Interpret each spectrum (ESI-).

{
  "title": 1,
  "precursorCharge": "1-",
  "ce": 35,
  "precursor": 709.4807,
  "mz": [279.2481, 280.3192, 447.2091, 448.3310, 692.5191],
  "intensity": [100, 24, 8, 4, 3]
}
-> Ion formula C40H70O8P-; adduct and structure open. A better scan would help confirm this. Observed at 96.1 min.

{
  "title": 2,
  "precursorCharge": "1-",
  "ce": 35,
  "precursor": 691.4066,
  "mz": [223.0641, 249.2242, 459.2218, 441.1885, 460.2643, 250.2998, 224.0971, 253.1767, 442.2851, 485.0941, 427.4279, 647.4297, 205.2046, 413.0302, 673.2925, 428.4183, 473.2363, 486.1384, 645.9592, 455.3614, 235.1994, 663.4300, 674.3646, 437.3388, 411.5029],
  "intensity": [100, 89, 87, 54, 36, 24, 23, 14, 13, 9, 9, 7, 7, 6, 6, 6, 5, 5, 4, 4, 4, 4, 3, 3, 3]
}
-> Best ion formula, uncertain: C38H59O11-. A better scan would help confirm this. Some main peaks are unassigned, so the spectrum may be mixed. Observed at 95.9 min.

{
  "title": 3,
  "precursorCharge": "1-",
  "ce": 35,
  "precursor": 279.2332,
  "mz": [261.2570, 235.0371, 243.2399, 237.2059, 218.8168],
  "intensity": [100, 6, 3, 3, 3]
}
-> Best ion formula, uncertain: C18H31O2-. Some main peaks are unassigned, so the spectrum may be mixed. Observed at 96.2 min.

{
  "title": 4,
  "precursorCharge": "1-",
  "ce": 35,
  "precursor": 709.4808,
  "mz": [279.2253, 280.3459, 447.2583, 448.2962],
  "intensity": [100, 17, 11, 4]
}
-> Likely formula C40H71O8P ([M-H]-, ion C40H70O8P-). Class: Glycerophospholipids. A better scan would help confirm this. (p = 0.71). Observed at 96.2 min.

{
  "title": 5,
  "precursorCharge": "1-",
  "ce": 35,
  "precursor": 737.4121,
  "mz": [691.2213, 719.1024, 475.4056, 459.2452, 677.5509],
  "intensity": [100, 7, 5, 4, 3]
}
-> Best ion formula, uncertain: C39H61O13-. This ion alone may not settle the call. Some main peaks are unassigned, so the spectrum may be mixed. Observed at 96.3 min.

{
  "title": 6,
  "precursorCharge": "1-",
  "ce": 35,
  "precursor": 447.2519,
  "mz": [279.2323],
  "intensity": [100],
  "ion": ["C18H31O2-"]
}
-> Best ion formula, uncertain: C22H40O7P-. A better scan would help confirm this. (p = 0.71). Observed at 96.0 min.
Candidates for C22H41O7P [M-H]-, with the chance of each: 0.17 CCCCCC=CCC=CCCCCCCCC(=O)OCC(O)COP(=O)(O)OC; 0.83 none of these

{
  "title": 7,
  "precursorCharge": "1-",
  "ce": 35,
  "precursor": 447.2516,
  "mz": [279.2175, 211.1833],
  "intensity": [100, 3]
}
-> Best ion formula, uncertain: C22H40O7P-. A better scan would help confirm this. Observed at 95.9 min.

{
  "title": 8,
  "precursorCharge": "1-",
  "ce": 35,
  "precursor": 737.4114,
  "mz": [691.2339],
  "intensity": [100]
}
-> Best ion formula, uncertain: C39H61O13-. This ion alone may not settle the call. Some main peaks are unassigned, so the spectrum may be mixed. Observed at 96.1 min.

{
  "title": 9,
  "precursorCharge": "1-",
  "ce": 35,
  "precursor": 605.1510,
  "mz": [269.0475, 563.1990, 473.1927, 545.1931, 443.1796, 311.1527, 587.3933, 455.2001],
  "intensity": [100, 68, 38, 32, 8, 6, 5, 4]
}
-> Best ion formula, uncertain: C28H29O15-. A better scan would help confirm this. Some main peaks are unassigned, so the spectrum may be mixed. Observed at 96.0 min.

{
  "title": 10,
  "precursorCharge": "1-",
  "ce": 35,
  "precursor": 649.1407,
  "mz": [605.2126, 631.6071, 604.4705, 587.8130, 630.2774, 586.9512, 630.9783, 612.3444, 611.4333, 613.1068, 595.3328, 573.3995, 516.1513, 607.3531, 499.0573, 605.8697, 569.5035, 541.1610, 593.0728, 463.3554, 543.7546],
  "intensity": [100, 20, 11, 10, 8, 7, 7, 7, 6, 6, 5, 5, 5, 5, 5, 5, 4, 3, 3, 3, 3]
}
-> Best ion formula, uncertain: C29H29O17-. Some main peaks are unassigned, so the spectrum may be mixed. Observed at 96.3 min.

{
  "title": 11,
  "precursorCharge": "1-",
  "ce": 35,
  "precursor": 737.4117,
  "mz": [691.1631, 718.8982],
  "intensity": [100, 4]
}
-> Best ion formula, uncertain: C39H61O13-. This ion alone may not settle the call. Some main peaks are unassigned, so the spectrum may be mixed. Observed at 96.2 min.

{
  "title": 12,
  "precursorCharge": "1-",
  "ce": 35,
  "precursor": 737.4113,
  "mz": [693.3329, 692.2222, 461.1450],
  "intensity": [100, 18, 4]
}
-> Best ion formula, uncertain: C39H61O13-. This ion alone may not settle the call. Some main peaks are unassigned, so the spectrum may be mixed. Observed at 95.9 min.

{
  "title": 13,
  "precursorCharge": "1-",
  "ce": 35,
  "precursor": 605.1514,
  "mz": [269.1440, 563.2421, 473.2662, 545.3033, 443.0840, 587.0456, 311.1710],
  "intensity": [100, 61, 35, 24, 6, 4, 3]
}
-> Best ion formula, uncertain: C28H29O15-. A better scan would help confirm this. Some main peaks are unassigned, so the spectrum may be mixed. Observed at 96.1 min.

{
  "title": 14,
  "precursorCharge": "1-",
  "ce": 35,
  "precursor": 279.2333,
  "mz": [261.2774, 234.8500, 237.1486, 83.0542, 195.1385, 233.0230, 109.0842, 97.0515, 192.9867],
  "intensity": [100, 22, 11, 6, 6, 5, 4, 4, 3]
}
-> Best ion formula, uncertain: C18H31O2-. A better scan would help confirm this. Some main peaks are unassigned, so the spectrum may be mixed. Observed at 96.3 min.

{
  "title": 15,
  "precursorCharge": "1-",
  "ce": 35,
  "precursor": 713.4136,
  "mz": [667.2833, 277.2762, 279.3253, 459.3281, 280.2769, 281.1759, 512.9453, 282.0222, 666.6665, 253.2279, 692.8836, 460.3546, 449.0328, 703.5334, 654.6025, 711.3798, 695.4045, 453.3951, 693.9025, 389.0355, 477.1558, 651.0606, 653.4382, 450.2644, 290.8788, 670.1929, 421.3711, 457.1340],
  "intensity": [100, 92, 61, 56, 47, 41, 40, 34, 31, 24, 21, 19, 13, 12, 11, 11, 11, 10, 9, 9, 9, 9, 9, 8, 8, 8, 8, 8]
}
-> Best ion formula, uncertain: C37H61O13-. A better scan would help confirm this. Some main peaks are unassigned, so the spectrum may be mixed. Observed at 96.4 min.

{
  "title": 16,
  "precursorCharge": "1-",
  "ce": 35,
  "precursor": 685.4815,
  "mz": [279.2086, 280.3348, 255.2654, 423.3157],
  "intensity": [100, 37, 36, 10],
  "ion": ["C14H32O3P-", "", "", ""]
}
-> [M-H]- of C38H71O8P; a weak lead is CCCCCC=CCC=CCCCCCCCC(=O)OC(COC(=O)CCCCCCCCCCCCCCC)COP(=O)(O)OC or something close to it. A better scan would help confirm this. (p = 0.70). Observed at 96.2 min.
Candidates for C38H71O8P [M-H]-, with the chance of each: 0.08 CCCCCC=CCC=CCCCCCCCC(=O)OC(COC(=O)CCCCCCCCCCCCCCC)COP(=O)(O)OC; 0.92 none of these

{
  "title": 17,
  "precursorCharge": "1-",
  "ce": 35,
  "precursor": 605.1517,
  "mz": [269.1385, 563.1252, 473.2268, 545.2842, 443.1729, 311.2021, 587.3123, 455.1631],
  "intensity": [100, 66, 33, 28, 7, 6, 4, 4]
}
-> Best ion formula, uncertain: C28H29O15-. A better scan would help confirm this. Some main peaks are unassigned, so the spectrum may be mixed. Observed at 96.6 min.

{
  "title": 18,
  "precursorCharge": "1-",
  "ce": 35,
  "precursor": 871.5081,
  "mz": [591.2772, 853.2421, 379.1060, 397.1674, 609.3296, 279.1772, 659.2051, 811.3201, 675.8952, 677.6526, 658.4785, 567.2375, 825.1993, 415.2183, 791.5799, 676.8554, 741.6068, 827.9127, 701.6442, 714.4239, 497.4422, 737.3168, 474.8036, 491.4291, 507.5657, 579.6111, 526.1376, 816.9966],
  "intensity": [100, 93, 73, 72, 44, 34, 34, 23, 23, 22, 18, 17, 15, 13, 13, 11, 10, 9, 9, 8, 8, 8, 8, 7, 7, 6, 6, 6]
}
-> Best ion formula, uncertain: C45H75O16-. A better scan would help confirm this. Some main peaks are unassigned, so the spectrum may be mixed. Observed at 96.5 min.

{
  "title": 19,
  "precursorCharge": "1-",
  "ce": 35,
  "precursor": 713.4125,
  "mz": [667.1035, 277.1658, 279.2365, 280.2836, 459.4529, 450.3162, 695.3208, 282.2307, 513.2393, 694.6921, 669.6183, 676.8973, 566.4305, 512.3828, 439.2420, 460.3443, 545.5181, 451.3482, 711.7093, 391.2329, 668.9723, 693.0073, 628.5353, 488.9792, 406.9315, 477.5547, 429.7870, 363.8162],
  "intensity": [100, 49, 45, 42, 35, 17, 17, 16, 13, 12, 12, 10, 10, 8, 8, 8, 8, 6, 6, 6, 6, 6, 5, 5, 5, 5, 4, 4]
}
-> Best ion formula, uncertain: C37H61O13-. A better scan would help confirm this. Some main peaks are unassigned, so the spectrum may be mixed. Observed at 96.4 min.

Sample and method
Listed for the study as a whole: Petroselinum crispum, blank sample
Instrument: LTQ-FT (Thermo Fisher Scientific)
Run details: tissue: shoot; organism: Petroselinum crispum; cultivar: Paramount
Dataset: LC-MS analysis of parsley
Accession: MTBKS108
